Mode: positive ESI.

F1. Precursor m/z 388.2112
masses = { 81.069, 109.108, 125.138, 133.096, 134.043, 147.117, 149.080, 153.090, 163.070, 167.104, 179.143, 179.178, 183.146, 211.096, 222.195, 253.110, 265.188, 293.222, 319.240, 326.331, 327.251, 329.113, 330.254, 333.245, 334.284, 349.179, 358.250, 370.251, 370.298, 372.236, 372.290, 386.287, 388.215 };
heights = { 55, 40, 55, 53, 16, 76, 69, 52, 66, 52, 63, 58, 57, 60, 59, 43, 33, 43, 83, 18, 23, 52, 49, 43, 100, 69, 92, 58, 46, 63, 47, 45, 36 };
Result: Fragments with one fitting formula: 147.117 C11H15+, 133.096 C5H13N2O2+. RT = 377 s

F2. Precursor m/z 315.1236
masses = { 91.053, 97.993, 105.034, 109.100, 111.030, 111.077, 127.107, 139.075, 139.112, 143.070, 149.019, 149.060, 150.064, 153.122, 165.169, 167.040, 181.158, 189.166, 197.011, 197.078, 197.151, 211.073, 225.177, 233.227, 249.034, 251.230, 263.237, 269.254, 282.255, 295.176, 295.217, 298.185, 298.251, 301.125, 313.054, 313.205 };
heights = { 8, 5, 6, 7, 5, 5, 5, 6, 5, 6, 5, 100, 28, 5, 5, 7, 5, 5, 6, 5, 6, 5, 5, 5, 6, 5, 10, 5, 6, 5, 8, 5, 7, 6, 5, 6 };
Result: Ion formula probably C18H19O5+. Confidence 0.54. RT = 383 s.
Candidates for C18H18O5 [M+H]+, with the chance of each: Diethylene glycol dibenzoate, O=C(OCCOCCOC(=O)c1ccccc1)c1ccccc1 0.21; other 0.79
Peak assignments: 149.060 = C9H9O2+; 143.070 = C7H11O3+; 139.075 = C8H11O2+; 111.030 = C2H7O5+; 109.100 = C8H13+; 105.034 = C7H5O+; 91.053 = C7H7+

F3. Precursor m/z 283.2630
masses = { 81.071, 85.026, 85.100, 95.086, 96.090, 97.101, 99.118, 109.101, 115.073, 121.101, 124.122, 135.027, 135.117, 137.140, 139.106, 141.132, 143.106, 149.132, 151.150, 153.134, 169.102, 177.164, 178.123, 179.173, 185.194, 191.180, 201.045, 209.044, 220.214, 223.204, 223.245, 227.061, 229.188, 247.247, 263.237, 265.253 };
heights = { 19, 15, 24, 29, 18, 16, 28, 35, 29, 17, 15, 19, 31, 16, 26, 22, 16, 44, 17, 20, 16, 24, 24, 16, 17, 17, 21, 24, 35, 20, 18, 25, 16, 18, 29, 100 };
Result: Composition C18H35O2+; not identified further. Much of the strong signal is not assigned to this ion. RT = 389 s

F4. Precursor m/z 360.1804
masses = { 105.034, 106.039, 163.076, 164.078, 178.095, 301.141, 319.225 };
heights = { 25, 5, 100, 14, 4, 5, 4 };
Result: Composition C20H26NO5+; not identified further. This scan alone may not settle the call. Confidence 0.92. RT = 390 s.
Peak assignments: 301.141 = C18H21O4+; 163.076 = C10H11O2+; 105.034 = C7H5O+

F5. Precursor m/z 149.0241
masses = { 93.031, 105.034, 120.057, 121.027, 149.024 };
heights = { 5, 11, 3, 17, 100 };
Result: Composition C8H5O3+; not identified further. This scan alone may not settle the call. RT = 391 s

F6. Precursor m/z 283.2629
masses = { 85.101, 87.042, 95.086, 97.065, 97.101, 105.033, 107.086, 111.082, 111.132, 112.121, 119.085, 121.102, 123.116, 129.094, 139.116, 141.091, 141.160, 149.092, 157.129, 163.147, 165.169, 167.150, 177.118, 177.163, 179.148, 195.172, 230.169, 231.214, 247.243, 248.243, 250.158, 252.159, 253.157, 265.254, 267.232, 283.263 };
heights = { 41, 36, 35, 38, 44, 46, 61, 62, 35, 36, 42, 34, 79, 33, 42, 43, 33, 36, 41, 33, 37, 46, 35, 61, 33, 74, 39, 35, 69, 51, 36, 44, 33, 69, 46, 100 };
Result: Ion formula probably C18H35O2+. Much of the strong signal is not assigned to this ion. RT = 394 s

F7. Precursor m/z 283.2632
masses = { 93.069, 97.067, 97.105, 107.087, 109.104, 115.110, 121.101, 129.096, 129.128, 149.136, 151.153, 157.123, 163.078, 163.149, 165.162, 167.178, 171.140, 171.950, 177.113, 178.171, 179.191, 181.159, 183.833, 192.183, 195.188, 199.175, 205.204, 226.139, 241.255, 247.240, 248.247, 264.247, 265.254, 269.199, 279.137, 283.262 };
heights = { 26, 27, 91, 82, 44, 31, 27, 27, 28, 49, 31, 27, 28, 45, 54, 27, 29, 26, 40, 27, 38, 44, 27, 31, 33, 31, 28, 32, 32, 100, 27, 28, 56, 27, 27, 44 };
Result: Composition C18H35O2+; not identified further. Much of the strong signal is not assigned to this ion. RT = 397 s

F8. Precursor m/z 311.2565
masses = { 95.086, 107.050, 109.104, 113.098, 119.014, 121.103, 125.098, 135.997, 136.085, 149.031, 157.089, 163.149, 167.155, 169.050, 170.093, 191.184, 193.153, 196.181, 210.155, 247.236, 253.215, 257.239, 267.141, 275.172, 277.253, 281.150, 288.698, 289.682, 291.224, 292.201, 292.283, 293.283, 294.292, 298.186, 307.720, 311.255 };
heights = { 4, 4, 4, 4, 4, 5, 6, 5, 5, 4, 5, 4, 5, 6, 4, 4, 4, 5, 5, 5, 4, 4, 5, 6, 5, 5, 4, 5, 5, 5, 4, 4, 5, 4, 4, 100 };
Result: Composition C17H36NaO3+; not identified further. This ion alone may not settle the call. RT = 424 s

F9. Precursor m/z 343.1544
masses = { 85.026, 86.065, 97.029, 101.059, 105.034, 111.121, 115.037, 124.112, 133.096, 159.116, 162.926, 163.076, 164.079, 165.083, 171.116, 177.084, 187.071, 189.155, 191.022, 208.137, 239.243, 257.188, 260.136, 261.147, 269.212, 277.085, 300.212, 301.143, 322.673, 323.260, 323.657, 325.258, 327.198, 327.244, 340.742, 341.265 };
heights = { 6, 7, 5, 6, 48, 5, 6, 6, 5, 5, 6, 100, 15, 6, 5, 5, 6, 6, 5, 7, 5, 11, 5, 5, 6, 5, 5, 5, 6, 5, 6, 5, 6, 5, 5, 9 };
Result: Likely Di(propylene glycol) dibenzoate, CC(COCC(C)OC(=O)c1ccccc1)OC(=O)c1ccccc1 or a close isomer (C20H22O5, [M+H]+). Likely class: Benzene and substituted derivatives. Confidence 0.74. RT = 425 s.
Candidates for C20H22O5 [M+H]+, with the chance of each: Di(propylene glycol) dibenzoate, CC(COCC(C)OC(=O)c1ccccc1)OC(=O)c1ccccc1 0.43; 3-(3-benzoyloxypropoxy)propyl benzoate, O=C(OCCCOCCCOC(=O)c1ccccc1)c1ccccc1 0.09; 2-(2-benzoyloxypropoxy)propyl benzoate, CC(COC(=O)c1ccccc1)OCC(C)OC(=O)c1ccccc1 0.08; other 0.40
Peak assignments: 301.143 = C18H21O4+; 277.085 = C18H13O3+; 261.147 = C16H21O3+; 171.116 = C13H15+; 163.076 = C10H11O2+; 159.116 = C12H15+; 105.034 = C7H5O+; 101.059 = C5H9O2+; 97.029 = C5H5O2+

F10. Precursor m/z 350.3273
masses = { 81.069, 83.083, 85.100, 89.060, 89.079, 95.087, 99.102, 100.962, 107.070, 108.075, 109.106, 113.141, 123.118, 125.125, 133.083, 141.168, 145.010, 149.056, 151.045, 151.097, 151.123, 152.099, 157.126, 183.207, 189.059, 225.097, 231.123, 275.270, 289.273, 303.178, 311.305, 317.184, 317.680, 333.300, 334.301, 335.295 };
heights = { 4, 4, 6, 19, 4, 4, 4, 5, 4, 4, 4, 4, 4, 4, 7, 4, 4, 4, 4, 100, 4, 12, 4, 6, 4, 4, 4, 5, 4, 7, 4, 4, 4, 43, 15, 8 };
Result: C19H44NO4+; most likely C19H40O4 as [M+NH4]+. No structure assigned. Confidence 0.74. RT = 426 s.
Candidates for C19H40O4 [M+NH4]+, with the chance of each: 2-[2-(2-tridecoxyethoxy)ethoxy]ethanol, CCCCCCCCCCCCCOCCOCCOCCO 0.45; other 0.55
Peak assignments: 333.300 = C19H41O4+; 151.097 = C6H15O4+; 123.118 = C9H15+; 85.100 = C6H13+

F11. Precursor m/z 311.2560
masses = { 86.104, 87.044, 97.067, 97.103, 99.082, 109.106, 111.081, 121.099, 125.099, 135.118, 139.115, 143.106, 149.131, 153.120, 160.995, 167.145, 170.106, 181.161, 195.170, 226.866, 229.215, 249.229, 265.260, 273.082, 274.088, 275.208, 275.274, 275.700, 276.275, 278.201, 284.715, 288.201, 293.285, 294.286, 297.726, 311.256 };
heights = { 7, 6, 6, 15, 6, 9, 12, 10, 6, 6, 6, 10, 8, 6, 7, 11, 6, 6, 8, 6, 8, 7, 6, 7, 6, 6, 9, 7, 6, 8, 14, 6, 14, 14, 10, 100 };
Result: Ion formula probably C17H36NaO3+. This ion alone may not settle the call. RT = 426 s

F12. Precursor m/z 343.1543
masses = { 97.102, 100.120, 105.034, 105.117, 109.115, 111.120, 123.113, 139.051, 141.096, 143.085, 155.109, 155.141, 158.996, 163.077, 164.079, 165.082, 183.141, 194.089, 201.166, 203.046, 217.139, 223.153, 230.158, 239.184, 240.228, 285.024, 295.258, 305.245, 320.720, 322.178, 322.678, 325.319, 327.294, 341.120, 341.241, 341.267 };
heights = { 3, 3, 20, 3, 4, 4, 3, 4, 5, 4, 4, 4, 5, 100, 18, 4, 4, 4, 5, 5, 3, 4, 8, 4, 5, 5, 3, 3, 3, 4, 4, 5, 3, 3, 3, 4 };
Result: [M+H]+ of C20H22O5; best candidate, uncertain: Di(propylene glycol) dibenzoate, CC(COCC(C)OC(=O)c1ccccc1)OC(=O)c1ccccc1. Confidence 0.63. RT = 426 s.
Candidates for C20H22O5 [M+H]+, with the chance of each: Di(propylene glycol) dibenzoate, CC(COCC(C)OC(=O)c1ccccc1)OC(=O)c1ccccc1 0.63; 2-(2-benzoyloxypropoxy)propyl benzoate, CC(COC(=O)c1ccccc1)OCC(C)OC(=O)c1ccccc1 0.09; 3-(3-benzoyloxypropoxy)propyl benzoate, O=C(OCCCOCCCOC(=O)c1ccccc1)c1ccccc1 0.06; other 0.22
Peak assignments: 163.077 = C10H11O2+; 143.085 = C11H11+; 105.034 = C7H5O+

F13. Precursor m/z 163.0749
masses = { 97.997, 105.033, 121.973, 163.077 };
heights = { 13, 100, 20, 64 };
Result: Ion formula probably C10H11O2+. Possibly formed in the source. Confidence 0.76. RT = 428 s.
Peak assignments: 163.077 = precursor; 105.033 = C7H5O+

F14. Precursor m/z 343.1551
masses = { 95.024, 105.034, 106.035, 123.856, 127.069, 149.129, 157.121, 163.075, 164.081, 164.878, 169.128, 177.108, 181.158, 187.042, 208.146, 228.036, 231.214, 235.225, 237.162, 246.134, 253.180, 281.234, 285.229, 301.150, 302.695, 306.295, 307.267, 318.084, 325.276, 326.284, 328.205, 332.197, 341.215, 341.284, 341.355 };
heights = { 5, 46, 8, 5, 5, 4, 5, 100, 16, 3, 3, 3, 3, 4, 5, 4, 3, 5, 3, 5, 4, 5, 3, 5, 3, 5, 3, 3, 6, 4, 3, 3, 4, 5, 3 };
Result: Likely Di(propylene glycol) dibenzoate, CC(COCC(C)OC(=O)c1ccccc1)OC(=O)c1ccccc1 or a close isomer (C20H22O5, [M+H]+). Likely class: Benzene and substituted derivatives. Confidence 0.74. RT = 429 s.
Candidates for C20H22O5 [M+H]+, with the chance of each: Di(propylene glycol) dibenzoate, CC(COCC(C)OC(=O)c1ccccc1)OC(=O)c1ccccc1 0.43; 3-(3-benzoyloxypropoxy)propyl benzoate, O=C(OCCCOCCCOC(=O)c1ccccc1)c1ccccc1 0.08; 2-(2-benzoyloxypropoxy)propyl benzoate, CC(COC(=O)c1ccccc1)OCC(C)OC(=O)c1ccccc1 0.08; other 0.41
Peak assignments: 163.075 = C10H11O2+; 157.121 = C9H17O2+; 105.034 = C7H5O+

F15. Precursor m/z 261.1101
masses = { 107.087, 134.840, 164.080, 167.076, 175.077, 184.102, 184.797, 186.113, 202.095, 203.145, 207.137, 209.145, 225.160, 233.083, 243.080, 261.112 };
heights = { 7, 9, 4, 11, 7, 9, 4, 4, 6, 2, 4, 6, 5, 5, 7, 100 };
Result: Ion formula probably C13H18NaO4+. This ion alone may not settle the call. RT = 430 s

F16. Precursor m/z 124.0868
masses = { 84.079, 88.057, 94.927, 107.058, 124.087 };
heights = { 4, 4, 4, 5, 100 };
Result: Composition C6H10N3+; not identified further. This scan alone may not settle the call. RT = 456 s

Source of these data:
Sample origin: Homo sapiens
Acquired on: maXis (Bruker Daltonics maXis series)
Preparation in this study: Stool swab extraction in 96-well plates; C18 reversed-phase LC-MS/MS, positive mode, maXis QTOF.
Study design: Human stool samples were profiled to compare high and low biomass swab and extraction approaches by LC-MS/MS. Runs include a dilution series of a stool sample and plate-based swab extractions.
Sample metadata: material: human stool
Dataset: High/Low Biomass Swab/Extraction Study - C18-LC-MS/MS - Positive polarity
Keywords: HighBiomass, LowBiomass
Accession: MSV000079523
